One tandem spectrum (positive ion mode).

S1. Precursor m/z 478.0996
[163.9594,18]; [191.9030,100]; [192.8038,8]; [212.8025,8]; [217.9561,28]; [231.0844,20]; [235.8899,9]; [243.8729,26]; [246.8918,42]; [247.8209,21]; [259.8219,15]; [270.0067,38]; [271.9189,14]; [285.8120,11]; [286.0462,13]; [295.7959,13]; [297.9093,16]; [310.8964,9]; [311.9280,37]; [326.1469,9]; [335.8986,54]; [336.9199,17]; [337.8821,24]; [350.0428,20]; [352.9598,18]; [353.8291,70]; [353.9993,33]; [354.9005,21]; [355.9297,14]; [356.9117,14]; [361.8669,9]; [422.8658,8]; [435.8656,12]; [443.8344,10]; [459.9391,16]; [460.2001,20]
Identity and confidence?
Reads as inorganic or metal-containing ion. Confidence 0.65. Eluted at 10.5 min.

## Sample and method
Sample origin: Fungi
Mass spectrometer: amaZon X
Preparation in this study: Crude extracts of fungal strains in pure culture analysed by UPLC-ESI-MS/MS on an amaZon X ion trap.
Material: crude extract of pure fungal culture
Setting: root endosphere isolate
Method: UPLC-ESI-MS/MS, amaZon X
Title: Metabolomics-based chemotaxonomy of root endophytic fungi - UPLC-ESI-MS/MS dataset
